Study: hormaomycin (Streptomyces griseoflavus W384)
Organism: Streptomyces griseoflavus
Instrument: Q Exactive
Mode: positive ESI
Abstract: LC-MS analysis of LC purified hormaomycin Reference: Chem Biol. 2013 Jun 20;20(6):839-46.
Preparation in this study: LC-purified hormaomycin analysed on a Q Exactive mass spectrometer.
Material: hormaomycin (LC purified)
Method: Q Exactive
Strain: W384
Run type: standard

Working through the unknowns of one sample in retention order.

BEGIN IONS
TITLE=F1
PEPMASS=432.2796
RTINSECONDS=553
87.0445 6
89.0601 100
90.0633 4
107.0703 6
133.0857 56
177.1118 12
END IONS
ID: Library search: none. No formula scored well. By mass alone: 107.0703 C4H11O3+, 89.0601 C4H9O2+, 87.0445 C4H7O2+. Often a marker: 89.0601 (polyethylene glycol unit); isomers are possible.

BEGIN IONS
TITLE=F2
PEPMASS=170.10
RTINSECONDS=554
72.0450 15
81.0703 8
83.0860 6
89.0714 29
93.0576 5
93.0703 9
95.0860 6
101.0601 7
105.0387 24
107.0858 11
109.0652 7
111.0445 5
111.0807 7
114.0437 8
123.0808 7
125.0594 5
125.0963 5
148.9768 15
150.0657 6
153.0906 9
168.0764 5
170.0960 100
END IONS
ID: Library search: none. No formula scored well. By mass alone: 107.0858 C8H11+, 95.0860 C7H11+, 93.0703 C7H9+, 89.0714 C3H9N2O+, 83.0860 C6H11+, 81.0703 C6H9+.

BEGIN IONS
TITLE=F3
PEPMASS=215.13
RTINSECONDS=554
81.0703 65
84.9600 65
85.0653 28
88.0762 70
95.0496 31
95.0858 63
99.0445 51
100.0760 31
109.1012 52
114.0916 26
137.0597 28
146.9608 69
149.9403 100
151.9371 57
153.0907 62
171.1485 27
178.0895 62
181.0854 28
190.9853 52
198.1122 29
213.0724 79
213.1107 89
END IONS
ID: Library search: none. No formula scored well. By mass alone: 109.1012 C8H13+, 99.0445 C5H7O2+, 95.0858 C7H11+, 95.0496 C6H7O+, 85.0653 C5H9O+, 81.0703 C6H9+.

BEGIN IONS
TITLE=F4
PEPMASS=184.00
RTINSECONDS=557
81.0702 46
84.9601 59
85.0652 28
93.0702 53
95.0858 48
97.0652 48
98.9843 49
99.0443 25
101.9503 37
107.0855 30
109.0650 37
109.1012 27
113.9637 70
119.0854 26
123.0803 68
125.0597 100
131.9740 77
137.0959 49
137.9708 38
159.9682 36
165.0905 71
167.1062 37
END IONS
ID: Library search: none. No formula scored well.

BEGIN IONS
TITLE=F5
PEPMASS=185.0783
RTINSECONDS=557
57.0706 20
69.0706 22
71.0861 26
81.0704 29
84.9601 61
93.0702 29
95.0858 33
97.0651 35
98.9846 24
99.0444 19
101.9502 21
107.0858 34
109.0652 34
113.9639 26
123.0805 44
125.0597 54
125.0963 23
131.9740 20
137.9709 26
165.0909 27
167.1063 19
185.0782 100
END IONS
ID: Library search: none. No formula scored well. By mass alone: 71.0861 C5H11+, 69.0706 C5H9+, 57.0706 C4H9+.

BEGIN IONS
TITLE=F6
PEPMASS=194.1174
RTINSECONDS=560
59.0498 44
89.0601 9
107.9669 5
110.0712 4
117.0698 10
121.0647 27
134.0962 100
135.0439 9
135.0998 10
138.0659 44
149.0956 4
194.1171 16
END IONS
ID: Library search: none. No formula scored well. By mass alone: 138.0659 C6H8N3O+, 134.0962 C9H12N+, 117.0698 C9H9+, 89.0601 C4H9O2+, 59.0498 C3H7O+.

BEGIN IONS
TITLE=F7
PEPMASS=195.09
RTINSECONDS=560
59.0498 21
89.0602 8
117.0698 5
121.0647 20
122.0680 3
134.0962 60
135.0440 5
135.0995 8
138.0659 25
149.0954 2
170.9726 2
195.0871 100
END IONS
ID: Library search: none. No formula scored well. By mass alone: 134.0962 C9H12N+, 117.0698 C9H9+, 89.0602 C4H9O2+, 59.0498 C3H7O+.

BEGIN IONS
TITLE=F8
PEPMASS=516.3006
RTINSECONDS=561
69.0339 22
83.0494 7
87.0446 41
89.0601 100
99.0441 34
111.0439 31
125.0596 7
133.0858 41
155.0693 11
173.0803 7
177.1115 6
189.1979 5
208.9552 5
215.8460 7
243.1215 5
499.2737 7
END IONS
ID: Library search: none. No formula scored well. By mass alone: 99.0441 C5H7O2+, 89.0601 C4H9O2+, 87.0446 C4H7O2+, 83.0494 C5H7O+, 69.0339 C4H5O+. Often a marker: 89.0601 (polyethylene glycol unit); isomers are possible.

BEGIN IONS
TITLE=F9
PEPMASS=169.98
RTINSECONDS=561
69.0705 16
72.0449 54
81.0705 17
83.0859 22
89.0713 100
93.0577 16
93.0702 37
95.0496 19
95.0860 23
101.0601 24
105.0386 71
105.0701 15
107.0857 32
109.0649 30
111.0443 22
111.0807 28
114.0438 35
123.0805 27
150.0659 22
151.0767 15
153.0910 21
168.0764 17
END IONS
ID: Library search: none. No formula scored well.

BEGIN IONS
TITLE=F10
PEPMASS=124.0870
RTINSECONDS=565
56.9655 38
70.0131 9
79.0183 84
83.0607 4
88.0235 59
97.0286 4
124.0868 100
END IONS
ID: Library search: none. No formula scored well. By mass alone: 83.0607 C4H7N2+.

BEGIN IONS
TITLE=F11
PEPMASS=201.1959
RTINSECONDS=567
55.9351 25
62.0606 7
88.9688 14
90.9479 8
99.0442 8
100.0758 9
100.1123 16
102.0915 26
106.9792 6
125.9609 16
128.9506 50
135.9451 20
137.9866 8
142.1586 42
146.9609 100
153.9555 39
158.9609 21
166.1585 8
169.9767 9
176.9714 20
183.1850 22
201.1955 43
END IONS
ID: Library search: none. No formula scored well. By mass alone: 102.0915 C5H12NO+, 100.1123 C6H14N+, 100.0758 C5H10NO+, 62.0606 C2H8NO+.

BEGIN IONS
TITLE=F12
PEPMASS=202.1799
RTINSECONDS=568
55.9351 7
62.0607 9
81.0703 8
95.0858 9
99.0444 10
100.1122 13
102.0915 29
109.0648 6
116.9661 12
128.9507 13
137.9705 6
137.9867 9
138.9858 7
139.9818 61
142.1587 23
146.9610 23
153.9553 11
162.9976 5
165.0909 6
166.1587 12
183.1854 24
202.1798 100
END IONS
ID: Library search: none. No formula scored well. By mass alone: 102.0915 C5H12NO+, 100.1122 C6H14N+, 62.0607 C2H8NO+.

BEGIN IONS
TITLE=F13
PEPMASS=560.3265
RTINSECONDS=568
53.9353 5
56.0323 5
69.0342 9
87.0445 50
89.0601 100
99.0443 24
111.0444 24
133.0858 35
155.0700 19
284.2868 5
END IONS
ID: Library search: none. No formula scored well. By mass alone: 111.0444 C6H7O2+, 99.0443 C5H7O2+, 89.0601 C4H9O2+, 87.0445 C4H7O2+, 69.0342 C4H5O+. Often a marker: 89.0601 (polyethylene glycol unit); isomers are possible.

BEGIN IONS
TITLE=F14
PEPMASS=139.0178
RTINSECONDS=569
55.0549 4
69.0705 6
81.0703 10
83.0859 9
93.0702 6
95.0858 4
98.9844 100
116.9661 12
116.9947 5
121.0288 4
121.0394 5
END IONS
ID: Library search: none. No formula scored well.

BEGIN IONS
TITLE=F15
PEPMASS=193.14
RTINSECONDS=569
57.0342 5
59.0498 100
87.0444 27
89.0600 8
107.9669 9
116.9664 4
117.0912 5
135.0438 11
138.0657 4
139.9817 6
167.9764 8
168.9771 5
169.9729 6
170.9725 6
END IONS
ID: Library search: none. No formula scored well.

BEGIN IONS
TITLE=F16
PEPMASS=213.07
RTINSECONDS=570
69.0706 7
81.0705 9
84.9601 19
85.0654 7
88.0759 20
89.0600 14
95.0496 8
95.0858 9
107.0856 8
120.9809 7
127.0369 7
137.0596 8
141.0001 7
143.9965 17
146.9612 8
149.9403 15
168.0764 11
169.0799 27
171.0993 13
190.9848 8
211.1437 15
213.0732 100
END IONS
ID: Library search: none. No formula scored well. By mass alone: 107.0856 C8H11+, 95.0858 C7H11+, 95.0496 C6H7O+, 88.0759 C4H10NO+, 85.0654 C5H9O+, 81.0705 C6H9+, 69.0706 C5H9+.

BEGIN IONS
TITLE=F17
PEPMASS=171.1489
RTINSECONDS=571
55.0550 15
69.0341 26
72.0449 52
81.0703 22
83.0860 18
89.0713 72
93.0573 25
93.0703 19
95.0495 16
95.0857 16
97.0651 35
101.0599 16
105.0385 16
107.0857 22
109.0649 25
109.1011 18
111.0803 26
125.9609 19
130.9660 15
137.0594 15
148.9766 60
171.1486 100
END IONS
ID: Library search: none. No formula scored well. By mass alone: 109.1011 C8H13+, 97.0651 C6H9O+, 95.0857 C7H11+, 89.0713 C3H9N2O+, 83.0860 C6H11+, 81.0703 C6H9+, 72.0449 C3H6NO+, 69.0341 C4H5O+, 55.0550 C4H7+.

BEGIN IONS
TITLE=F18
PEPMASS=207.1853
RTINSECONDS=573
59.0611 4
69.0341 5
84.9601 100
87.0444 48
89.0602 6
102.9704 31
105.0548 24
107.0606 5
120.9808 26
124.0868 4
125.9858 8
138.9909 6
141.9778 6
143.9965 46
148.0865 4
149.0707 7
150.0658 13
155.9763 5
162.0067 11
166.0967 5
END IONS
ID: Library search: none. No formula scored well. By mass alone: 107.0606 C6H7N2+.

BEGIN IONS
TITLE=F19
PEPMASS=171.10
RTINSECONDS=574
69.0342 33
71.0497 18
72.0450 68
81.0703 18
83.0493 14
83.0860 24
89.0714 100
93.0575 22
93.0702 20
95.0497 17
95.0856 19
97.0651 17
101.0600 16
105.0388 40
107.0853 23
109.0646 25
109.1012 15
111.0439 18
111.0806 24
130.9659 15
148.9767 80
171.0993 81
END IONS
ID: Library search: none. No formula scored well. By mass alone: 111.0806 C7H11O+, 109.1012 C8H13+, 107.0853 C8H11+, 101.0600 C5H9O2+, 97.0651 C6H9O+, 95.0856 C7H11+, 95.0497 C6H7O+, 93.0702 C7H9+, 83.0860 C6H11+, 83.0493 C5H7O+.

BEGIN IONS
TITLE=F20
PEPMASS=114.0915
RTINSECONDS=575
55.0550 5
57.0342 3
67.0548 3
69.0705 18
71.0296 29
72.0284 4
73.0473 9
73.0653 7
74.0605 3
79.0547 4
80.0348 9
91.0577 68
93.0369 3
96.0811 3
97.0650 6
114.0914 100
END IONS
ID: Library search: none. No formula scored well. By mass alone: 97.0650 C6H9O+, 96.0811 C6H10N+, 73.0653 C4H9O+, 69.0705 C5H9+, 55.0550 C4H7+.

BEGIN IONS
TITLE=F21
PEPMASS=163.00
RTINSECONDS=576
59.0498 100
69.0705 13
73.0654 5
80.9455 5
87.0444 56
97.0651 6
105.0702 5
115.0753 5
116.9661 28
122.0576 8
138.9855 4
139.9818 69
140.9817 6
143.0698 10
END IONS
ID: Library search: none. No formula scored well.

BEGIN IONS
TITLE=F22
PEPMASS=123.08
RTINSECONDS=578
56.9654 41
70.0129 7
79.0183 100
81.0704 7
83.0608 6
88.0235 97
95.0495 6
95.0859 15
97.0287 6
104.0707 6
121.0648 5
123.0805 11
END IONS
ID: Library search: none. No formula scored well. By mass alone: 95.0859 C7H11+, 95.0495 C6H7O+, 83.0608 C4H7N2+, 81.0704 C6H9+, 79.0183 C5H3O+.
